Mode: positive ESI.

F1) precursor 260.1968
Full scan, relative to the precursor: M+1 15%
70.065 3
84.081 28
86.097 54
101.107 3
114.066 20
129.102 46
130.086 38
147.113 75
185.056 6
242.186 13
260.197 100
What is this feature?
Likely formula C12H25N3O3 ([M+H]+, ion C12H26N3O3+). It comes off at 1.1 min. CE 30.
Ranked candidates for C12H25N3O3 [M+H]+: isoleucyl-lysine, CCC(C)C(N)C(=O)NC(CCCCN)C(=O)O, p=20%; leucyllysine, CC(C)CC(N)C(=O)NC(CCCCN)C(=O)O, p=12%; none of these, p=68%
Annotated peaks: 70.065 = C4H8N+; 84.081 = C5H10N+; 86.097 = C5H12N+; 101.107 = C5H13N2+; 114.066 = C4H8N3O+; 129.102 = C6H13N2O+; 130.086 = C6H12NO2+; 147.113 = C6H15N2O2+; 242.186 = C12H24N3O2+ (H2O lost); 260.197 = C12H26N3O3+ (precursor)

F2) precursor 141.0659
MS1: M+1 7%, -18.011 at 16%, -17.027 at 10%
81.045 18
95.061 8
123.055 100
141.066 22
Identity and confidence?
[M+H]+ of C6H8N2O2; best candidate, uncertain: imidazole propionate, O=C(O)CCc1c[nH]cn1. It comes off at 1.1 min. CE 30.
Ranked candidates for C6H8N2O2 [M+H]+: imidazole propionate, O=C(O)CCc1c[nH]cn1, p=53%; 2-(1,2-dihydropyrazin-2-yl)acetic acid, O=C(O)CC1C=NC=CN1, p=5%; none of these, p=42%
Annotated peaks: 81.045 = C4H5N2+ (C2H4O2 lost); 95.061 = C5H7N2+ (CH2O2 lost); 123.055 = C6H7N2O+ (H2O lost); 141.066 = C6H9N2O2+ (precursor)

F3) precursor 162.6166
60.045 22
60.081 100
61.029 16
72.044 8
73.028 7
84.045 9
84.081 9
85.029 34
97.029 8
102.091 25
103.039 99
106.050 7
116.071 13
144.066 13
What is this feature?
Reads as multiply charged ion. This ion alone may not settle the call. The spectrum may be mixed. It comes off at 1.0 min. CE 30.

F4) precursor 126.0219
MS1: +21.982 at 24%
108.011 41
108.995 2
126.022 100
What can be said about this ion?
[M+H]+ of C2H7NO3S, probably Taurine, NCCS(=O)(=O)O. It comes off at 1.0 min. CE 30.
Ranked candidates for C2H7NO3S [M+H]+: Taurine, NCCS(=O)(=O)O, p=77%; none of these, p=23%
Annotated peaks: 108.011 = C2H6NO2S+ (H2O lost); 108.995 = C2H5O3S+ (NH3 lost); 126.022 = C2H8NO3S+ (precursor)

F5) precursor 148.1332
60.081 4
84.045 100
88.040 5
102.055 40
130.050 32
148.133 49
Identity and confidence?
Best ion formula, uncertain: C7H18NO2+. The call may need more than this one scan. Much of the strong signal is not assigned to this ion. The spectrum may be mixed. It comes off at 1.1 min. CE 30.

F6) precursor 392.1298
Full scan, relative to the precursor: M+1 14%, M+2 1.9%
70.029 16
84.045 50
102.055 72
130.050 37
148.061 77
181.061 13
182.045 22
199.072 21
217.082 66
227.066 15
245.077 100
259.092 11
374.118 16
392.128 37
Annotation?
[M+H]+ of C14H21N3O10; a weak lead is Asp-Glu-Glu, NC(CC(=O)O)C(=O)NC(CCC(=O)O)C(=O)NC(CCC(=O)O)C(=O)O or something close to it. It comes off at 1.2 min. CE 30.
Ranked candidates for C14H21N3O10 [M+H]+: Asp-Glu-Glu, NC(CC(=O)O)C(=O)NC(CCC(=O)O)C(=O)NC(CCC(=O)O)C(=O)O, p=29%; none of these, p=71%
Annotated peaks: 70.029 = C3H4NO+; 84.045 = C4H6NO+; 102.055 = C4H8NO2+; 130.050 = C5H8NO3+; 148.061 = C5H10NO4+; 181.061 = C8H9N2O3+; 182.045 = C8H8NO4+; 199.072 = C8H11N2O4+; 217.082 = C8H13N2O5+; 227.066 = C9H11N2O5+; 245.077 = C9H13N2O6+; 259.092 = C10H15N2O6+; 392.128 = C14H22N3O10+ (precursor)

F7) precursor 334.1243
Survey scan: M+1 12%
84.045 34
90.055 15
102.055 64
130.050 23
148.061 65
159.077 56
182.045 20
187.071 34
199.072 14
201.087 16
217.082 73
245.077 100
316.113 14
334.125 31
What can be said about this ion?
[M+H]+ of C12H19N3O8; a weak lead is Asp-Glu-Ala, CC(NC(=O)C(CCC(=O)O)NC(=O)C(N)CC(=O)O)C(=O)O or something close to it. It comes off at 1.2 min. CE 30.
Annotated peaks: 84.045 = C4H6NO+; 90.055 = C3H8NO2+; 102.055 = C4H8NO2+; 130.050 = C5H8NO3+; 148.061 = C5H10NO4+; 159.077 = C6H11N2O3+; 182.045 = C8H8NO4+; 187.071 = C7H11N2O4+; 199.072 = C8H11N2O4+; 201.087 = C8H13N2O4+; 217.082 = C8H13N2O5+; 245.077 = C9H13N2O6+ (C3H7NO2 lost); 316.113 = C12H18N3O7+ (H2O lost); 334.125 = C12H20N3O8+ (precursor)

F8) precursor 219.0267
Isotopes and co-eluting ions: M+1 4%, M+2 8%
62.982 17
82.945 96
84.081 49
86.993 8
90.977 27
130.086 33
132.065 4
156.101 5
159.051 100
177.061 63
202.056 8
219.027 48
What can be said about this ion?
No confident match or formula. It comes off at 1.0 min. CE 30.

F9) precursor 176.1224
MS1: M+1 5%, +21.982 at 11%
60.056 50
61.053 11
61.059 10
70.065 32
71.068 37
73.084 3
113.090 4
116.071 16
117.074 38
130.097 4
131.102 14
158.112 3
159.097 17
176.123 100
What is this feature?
Composition C6H15N4O2+; not identified further. What was isolated is the M+1 isotope of that ion. It comes off at 1.0 min. CE 30.

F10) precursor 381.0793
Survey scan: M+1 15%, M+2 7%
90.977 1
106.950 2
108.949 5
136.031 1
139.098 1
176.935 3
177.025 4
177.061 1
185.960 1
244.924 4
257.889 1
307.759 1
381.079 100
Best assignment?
Reads as inorganic or metal-containing ion. It comes off at 1.0 min. CE 30.

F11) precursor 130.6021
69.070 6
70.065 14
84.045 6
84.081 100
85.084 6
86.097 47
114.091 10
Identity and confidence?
Not annotated. The spectrum may be mixed. It comes off at 1.2 min. CE 30.

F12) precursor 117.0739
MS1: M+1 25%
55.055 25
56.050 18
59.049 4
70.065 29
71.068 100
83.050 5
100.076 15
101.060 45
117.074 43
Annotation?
Precursor loses CH2O2 to 71.068. Fragments with one fitting formula: 55.055 C4H7+. It comes off at 1.1 min. CE 30.

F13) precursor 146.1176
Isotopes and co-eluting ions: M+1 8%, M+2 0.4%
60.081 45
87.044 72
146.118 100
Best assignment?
[M]+ of C7H16NO2; best candidate, uncertain: Deoxycarnitine, C[N+](C)(C)CCCC(=O)O. It comes off at 1.1 min. CE 30.
Ranked candidates for C7H16NO2 [M]+: Deoxycarnitine, C[N+](C)(C)CCCC(=O)O, p=62%; Acetylcholine, CC(=O)OCC[N+](C)(C)C, p=10%; none of these, p=28%
Annotated peaks: 60.081 = C3H10N+ (C4H6O2 lost); 87.044 = C4H7O2+ (C3H9N lost); 146.118 = C7H16NO2+ (precursor)

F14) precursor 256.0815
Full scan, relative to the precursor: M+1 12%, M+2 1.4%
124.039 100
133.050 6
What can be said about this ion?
[M]+ of C11H14NO6, probably ribosylnicotinic acid, O=C([O-])c1ccc[n+](C2OC(CO)C(O)C2O)c1. Class: Organooxygen compounds. It comes off at 1.1 min. CE 30.
Ranked candidates for C11H13NO6 [M]+: ribosylnicotinic acid, O=C([O-])c1ccc[n+](C2OC(CO)C(O)C2O)c1, p=83%; none of these, p=17%
Annotated peaks: 124.039 = C6H6NO2+ (piece *[n+]1cccc(C(=O)[O-])c1); 133.050 = C5H9O4+ (piece *C1OC(CO)C(O)C1O)

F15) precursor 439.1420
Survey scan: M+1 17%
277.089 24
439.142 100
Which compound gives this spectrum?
Best ion formula, uncertain: C15H28NaO13+. It comes off at 1.0 min. CE 30.
Ranked candidates for C15H28O13 [M+Na]+: OCC(O)COC1OC(CO)C(OC2OC(CO)C(O)C(O)C2O)C(O)C1O, p=8%; OCC(O)COC1OC(COC2OC(CO)C(O)C(O)C2O)C(O)C(O)C1O, p=4%; OCC(O)COC1OC(C(O)CO)C(O)C1OC1OC(CO)C(O)C(O)C1O, p=4%; none of these, p=84%
Annotated peaks: 277.089 = C9H18NaO8+; 439.142 = C15H28NaO13+ (precursor)

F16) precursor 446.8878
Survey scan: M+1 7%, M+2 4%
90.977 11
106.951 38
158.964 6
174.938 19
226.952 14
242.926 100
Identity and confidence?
Reads as inorganic or metal-containing ion. It comes off at 1.0 min. CE 30.

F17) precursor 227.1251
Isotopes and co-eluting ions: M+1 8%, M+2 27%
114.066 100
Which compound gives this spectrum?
Best ion formula, uncertain: C8H15N6O2+. Class: Carboxylic acids and derivatives. It comes off at 1.1 min. CE 30.
Annotated peaks: 114.066 = C4H8N3O+

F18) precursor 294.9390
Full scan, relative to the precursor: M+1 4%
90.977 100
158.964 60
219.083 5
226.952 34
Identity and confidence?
Reads as inorganic or metal-containing ion. It comes off at 1.0 min. CE 30.

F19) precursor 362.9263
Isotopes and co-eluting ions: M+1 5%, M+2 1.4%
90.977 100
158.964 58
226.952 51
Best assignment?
Reads as inorganic or metal-containing ion. It comes off at 1.0 min. CE 30.

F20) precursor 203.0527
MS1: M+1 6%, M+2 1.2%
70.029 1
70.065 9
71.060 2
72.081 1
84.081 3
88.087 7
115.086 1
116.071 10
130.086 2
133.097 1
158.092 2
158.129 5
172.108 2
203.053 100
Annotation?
Fragments with one fitting formula: 71.060 C3H7N2+, 70.029 C3H4NO+. It comes off at 1.0 min. CE 30.

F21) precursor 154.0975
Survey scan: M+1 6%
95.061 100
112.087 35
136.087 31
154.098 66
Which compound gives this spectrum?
[M+H]+ of C7H11N3O, probably N-Acetylhistamine, CC(=O)NCCc1c[nH]cn1. It comes off at 1.1 min. CE 30.
Ranked candidates for C7H11N3O [M+H]+: N-Acetylhistamine, CC(=O)NCCc1c[nH]cn1, p=88%; none of these, p=12%
Annotated peaks: 95.061 = C5H7N2+ (piece *CCc1c[nH]cn1); 112.087 = C5H10N3+ (C2H2O lost); 136.087 = C7H10N3+ (H2O lost); 154.098 = C7H12N3O+ (precursor)

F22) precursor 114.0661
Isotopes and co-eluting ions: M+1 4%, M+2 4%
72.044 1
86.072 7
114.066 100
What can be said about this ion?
[M+H]+ of C4H7N3O; a weak lead is Creatinine, CN1CC(=O)NC1=N or something close to it. It comes off at 1.1 min. CE 30.
Ranked candidates for C4H7N3O [M+H]+: Creatinine, CN1CC(=O)NC1=N, p=34%; none of these, p=66%
Annotated peaks: 72.044 = C3H6NO+ (CH2N2 lost); 86.072 = C3H8N3+ (CO lost); 114.066 = C4H8N3O+ (precursor)

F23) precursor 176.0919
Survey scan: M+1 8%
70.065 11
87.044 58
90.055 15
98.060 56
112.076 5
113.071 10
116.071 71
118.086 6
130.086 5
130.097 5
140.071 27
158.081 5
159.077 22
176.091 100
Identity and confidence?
[M+H]+ of C7H13NO4; best candidate, uncertain: Spermidic acid, O=C(O)CCCNCCC(=O)O. It comes off at 1.1 min. CE 30.
Ranked candidates for C7H13NO4 [M+H]+: Spermidic acid, O=C(O)CCCNCCC(=O)O, p=70%; none of these, p=30%
Annotated peaks: 70.065 = C4H8N+; 87.044 = C4H7O2+ (C3H7NO2 lost); 90.055 = C3H8NO2+ (C4H6O2 lost); 98.060 = C5H8NO+ (C2H6O3 lost); 112.076 = C6H10NO+ (CH2O2 + H2O lost); 116.071 = C5H10NO2+ (C2H4O2 lost); 118.086 = C5H12NO2+ (C2H2O2 lost); 130.086 = C6H12NO2+ (CH2O2 lost); 140.071 = C7H10NO2+ (2 H2O lost); 158.081 = C7H12NO3+ (H2O lost); 176.091 = C7H14NO4+ (precursor)

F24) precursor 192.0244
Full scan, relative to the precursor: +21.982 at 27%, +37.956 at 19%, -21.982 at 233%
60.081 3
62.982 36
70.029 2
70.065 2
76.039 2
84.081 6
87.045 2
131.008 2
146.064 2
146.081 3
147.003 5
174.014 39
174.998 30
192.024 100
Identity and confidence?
Precursor loses NH3 to 174.998, H2O to 174.014, CH3NO to 147.003, C5H7NO3 to 62.982. It comes off at 1.0 min. CE 30.

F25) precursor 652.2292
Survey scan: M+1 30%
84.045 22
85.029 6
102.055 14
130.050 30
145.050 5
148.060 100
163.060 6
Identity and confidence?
Tentative formulas, best first: C23H42NO20+ (score 0.85, explains 97%); C36H34N3O9+ (score 0.08, explains 100%). If C23H42NO20+: fragment formulas: 163.060 C6H11O5+, 148.060 C5H10NO4+, 145.050 C6H9O4+, 130.050 C5H8NO3+, 102.055 C4H8NO2+, 85.029 C4H5O2+, 84.045 C4H6NO+. It comes off at 1.1 min. CE 30.

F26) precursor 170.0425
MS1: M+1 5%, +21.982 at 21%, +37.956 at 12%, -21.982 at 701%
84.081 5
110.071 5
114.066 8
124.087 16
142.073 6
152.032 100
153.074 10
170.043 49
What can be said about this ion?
[M+Na]+ of C5H9NO4; best candidate, uncertain: glutamic acid, NC(CCC(=O)O)C(=O)O. It comes off at 1.0 min. CE 30.
Ranked candidates for C5H9NO4 [M+Na]+: glutamic acid, NC(CCC(=O)O)C(=O)O, p=53%; 3-(Carboxymethylamino)propanoic acid, O=C(O)CCNCC(=O)O, p=3%; none of these, p=44%
Annotated peaks: 152.032 = C5H7NNaO3+ (H2O lost); 170.043 = C5H9NNaO4+ (precursor)

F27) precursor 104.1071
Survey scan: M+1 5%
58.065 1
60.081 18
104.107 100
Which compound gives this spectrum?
Best structure, with high confidence: Choline, C[N+](C)(C)CCO (C5H14NO, [M]+). It comes off at 1.0 min. CE 30.
Ranked candidates for C5H14NO [M]+: Choline, C[N+](C)(C)CCO, p=93%; none of these, p=7%
Annotated peaks: 58.065 = C3H8N+ dimethyliminium; 60.081 = C3H10N+ protonated trimethylamine; 104.107 = C5H14NO+ (precursor)

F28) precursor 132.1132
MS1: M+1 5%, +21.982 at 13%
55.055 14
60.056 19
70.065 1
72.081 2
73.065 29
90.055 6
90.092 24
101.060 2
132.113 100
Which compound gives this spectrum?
[M+H]+ of C5H13N3O; best candidate, uncertain: 4-Guanidino-1-butanol, N=C(N)NCCCCO. It comes off at 1.2 min. CE 30.
Ranked candidates for C5H13N3O [M+H]+: 4-Guanidino-1-butanol, N=C(N)NCCCCO, p=66%; none of these, p=34%
Annotated peaks: 55.055 = C4H7+ (CH7N3O lost); 70.065 = C4H8N+ (CH6N2O lost); 72.081 = C4H10N+ (CH4N2O lost); 73.065 = C4H9O+ (CH5N3 lost); 90.092 = C4H12NO+ (CH2N2 lost); 132.113 = C5H14N3O+ (precursor)

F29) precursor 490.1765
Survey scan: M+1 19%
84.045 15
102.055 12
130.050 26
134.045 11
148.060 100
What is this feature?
Reads as magnesium adduct ion (MgC17H30N4O11+). It comes off at 1.1 min. CE 30.

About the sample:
Instrument: Thermo Q Exactive Orbitrap
Study design: Mouse intestinal contents were profiled by untargeted metabolomics to see how enterotoxigenic Bacteroides fragilis and its toxin BFT change the gut metabolome.
Run type: pooled QC
Sample metadata: material: Feces; chromatography: Reversed phase; Thermo Hypersil GOLD aQ (100 x 2.1mm,1.9um)
Title: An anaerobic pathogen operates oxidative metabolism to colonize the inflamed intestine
